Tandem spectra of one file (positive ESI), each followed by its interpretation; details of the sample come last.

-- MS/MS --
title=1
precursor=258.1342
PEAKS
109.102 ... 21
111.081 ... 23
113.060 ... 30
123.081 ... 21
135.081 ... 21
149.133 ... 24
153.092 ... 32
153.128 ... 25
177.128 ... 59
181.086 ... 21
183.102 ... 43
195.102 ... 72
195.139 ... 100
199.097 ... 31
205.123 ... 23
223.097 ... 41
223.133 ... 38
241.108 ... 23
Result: Neutral losses: NH3 to 241.108, H2O + NH3 to 223.097, C2H5NO2 to 183.102. Fragments: 223.097 C12H15O4+, 195.102 C11H15O3+, 183.102 C10H15O3+, 153.092 C9H13O2+. The ion is C12H20NO5+. (p = 1.00). Retention time: 723 s.

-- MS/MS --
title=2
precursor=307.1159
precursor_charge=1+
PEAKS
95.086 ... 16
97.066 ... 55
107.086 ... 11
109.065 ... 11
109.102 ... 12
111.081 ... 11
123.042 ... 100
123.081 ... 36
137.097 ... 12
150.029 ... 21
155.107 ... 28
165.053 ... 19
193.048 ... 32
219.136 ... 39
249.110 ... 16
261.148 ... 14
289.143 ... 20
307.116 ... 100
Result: Likely formula C14H20O6 ([M+Na]+, ion C14H20NaO6+). (p = 0.78). Retention time: 726 s.

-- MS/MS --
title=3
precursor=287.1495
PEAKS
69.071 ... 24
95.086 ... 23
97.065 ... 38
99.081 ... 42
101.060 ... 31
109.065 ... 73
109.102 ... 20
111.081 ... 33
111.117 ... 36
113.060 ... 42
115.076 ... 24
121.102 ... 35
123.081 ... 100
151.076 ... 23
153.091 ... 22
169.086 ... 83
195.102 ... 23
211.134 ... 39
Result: Neutral losses: C6H8O6 to 111.117. Assigned ions: 169.086 C9H13O3+, 113.060 C6H9O2+, 109.065 C7H9O+, 99.081 C6H11O+. Likely formula C14H22O6 ([M+H]+, ion C14H23O6+). (p = 0.84). Retention time: 731 s.

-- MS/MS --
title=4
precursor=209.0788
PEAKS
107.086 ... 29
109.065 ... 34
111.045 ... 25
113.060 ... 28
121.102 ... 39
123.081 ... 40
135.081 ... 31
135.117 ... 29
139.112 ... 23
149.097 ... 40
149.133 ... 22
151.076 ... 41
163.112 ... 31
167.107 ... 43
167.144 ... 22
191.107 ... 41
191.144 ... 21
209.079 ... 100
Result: Likely formula C9H14O4 ([M+Na]+, ion C9H14NaO4+). Another ion of the same compound would help confirm this. (p = 0.75). Retention time: 725 s.

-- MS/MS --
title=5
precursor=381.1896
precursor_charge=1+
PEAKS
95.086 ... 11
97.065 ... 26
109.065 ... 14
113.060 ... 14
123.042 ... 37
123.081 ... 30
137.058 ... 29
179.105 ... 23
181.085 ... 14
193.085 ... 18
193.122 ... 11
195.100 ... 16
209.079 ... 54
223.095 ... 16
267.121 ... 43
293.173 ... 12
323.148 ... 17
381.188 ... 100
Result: Low-mass fragments fit 97.065 C6H9O+, 95.086 C7H11+. Ranked ion formulas (unconfirmed): C18H30NaO7+ 0.12. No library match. Retention time: 725 s.

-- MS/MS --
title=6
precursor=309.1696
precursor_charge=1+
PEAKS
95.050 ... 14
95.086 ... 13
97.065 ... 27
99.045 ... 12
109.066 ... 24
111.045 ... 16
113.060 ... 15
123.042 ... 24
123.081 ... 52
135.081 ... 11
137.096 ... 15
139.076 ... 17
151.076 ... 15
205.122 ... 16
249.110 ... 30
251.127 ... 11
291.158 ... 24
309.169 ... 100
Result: Low-mass fragments fit 109.066 C7H9O+, 97.065 C6H9O+, 95.050 C6H7O+. Ranked ion formulas (unconfirmed): C15H26NaO5+ 0.09. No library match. Retention time: 723 s.

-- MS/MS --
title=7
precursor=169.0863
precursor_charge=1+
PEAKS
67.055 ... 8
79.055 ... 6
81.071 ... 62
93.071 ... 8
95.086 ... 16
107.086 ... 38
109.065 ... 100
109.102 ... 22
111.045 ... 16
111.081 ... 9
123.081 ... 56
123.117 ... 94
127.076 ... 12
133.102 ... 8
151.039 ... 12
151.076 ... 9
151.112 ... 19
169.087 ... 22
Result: Neutral losses: C2H2O to 127.076, C2H4O2 to 109.065, C2H2O3 to 95.086. Likely formula C9H12O3 ([M+H]+, ion C9H13O3+). (p = 0.78). Retention time: 731 s.

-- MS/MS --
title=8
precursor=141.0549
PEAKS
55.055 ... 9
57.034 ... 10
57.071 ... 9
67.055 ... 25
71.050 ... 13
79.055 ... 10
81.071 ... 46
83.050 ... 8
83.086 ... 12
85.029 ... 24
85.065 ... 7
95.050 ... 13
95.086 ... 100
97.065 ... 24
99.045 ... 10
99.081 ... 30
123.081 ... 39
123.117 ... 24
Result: Neutral losses: C2H2O to 99.045, CO2 to 97.065, CH2O2 to 95.050, C2H2O3 to 67.055. The ion is C7H9O3+. Retention time: 726 s.

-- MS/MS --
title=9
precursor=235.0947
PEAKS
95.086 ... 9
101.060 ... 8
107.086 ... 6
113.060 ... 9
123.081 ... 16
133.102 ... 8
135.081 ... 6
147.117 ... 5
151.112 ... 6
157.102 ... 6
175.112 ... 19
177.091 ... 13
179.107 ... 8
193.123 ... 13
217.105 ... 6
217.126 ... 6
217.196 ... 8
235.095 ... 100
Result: The ion is C11H16NaO4+. Another ion of the same compound would help confirm this. (p = 0.96). Retention time: 730 s.

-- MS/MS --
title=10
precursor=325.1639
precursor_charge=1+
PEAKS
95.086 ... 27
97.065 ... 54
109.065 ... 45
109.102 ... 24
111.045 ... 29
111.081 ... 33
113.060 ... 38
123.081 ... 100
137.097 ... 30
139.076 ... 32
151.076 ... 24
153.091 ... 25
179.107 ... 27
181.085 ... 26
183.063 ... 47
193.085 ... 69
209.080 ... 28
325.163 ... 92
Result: Neutral losses: C6H10O4 to 179.107. Tentative composition C15H26NaO6+. (p = 0.61). Retention time: 734 s.

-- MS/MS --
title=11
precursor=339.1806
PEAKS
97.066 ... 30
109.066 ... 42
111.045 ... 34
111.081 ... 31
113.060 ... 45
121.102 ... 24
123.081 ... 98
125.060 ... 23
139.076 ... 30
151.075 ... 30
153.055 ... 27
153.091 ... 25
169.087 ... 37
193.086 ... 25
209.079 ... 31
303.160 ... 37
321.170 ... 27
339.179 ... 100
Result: Neutral losses: H2O to 321.170, 2 H2O to 303.160. Low-mass fragments fit 121.102 C9H13+, 109.066 C7H9O+, 97.066 C6H9O+. Ranked ion formulas (unconfirmed): C12H28N4O5P+ 0.20. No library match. Retention time: 728 s.

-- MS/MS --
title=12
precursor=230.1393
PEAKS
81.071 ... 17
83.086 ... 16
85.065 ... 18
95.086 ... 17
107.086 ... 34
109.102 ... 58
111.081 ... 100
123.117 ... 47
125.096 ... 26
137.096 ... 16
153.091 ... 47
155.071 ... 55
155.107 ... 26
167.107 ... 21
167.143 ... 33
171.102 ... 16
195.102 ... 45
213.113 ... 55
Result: Neutral losses: NH3 to 213.113, H2O + NH3 to 195.102, C2H5NO2 to 155.107. The ion is C11H20NO4+. Class: Carboxylic acids and derivatives. This scan alone may not settle the call. (p = 0.98). Retention time: 730 s.

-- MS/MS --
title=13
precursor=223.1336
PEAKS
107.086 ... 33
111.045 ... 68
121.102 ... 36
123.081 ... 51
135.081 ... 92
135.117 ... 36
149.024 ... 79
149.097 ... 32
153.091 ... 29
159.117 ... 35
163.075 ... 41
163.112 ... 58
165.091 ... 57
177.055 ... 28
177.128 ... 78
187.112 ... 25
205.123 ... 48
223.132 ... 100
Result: Neutral losses: H2O to 205.123, CH2O2 to 177.128, C2H4O2 to 163.112, CH2O2 + H2O to 159.117. Low-mass fragments fit 159.117 C12H15+, 135.117 C10H15+, 121.102 C9H13+. Formula: undetermined. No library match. Retention time: 726 s.

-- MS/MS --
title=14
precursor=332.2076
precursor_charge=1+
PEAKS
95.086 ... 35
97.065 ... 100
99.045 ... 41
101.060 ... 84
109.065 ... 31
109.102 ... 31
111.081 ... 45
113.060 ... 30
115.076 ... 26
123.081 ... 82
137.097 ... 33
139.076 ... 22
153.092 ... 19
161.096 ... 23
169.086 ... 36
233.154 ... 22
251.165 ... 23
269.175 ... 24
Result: Likely formula C16H26O6 ([M+NH4]+, ion C16H30NO6+). (p = 0.87). Retention time: 723 s.

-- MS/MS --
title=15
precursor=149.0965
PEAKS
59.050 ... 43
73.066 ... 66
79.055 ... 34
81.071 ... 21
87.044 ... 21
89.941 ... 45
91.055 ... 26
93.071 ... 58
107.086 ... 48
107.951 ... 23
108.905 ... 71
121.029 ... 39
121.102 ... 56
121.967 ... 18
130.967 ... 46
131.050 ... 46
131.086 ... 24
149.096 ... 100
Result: Neutral losses: H2O to 131.086, CO to 121.102, C2H2O to 107.086. The ion is C10H13O+. (p = 1.00). Retention time: 735 s.

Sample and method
Source given for the study: C57BL/6
MS platform: Q-Exactive
Study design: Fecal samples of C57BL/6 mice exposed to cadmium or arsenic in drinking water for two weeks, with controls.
Sample: method: nanoLC Q-Exactive positive DDA
Project: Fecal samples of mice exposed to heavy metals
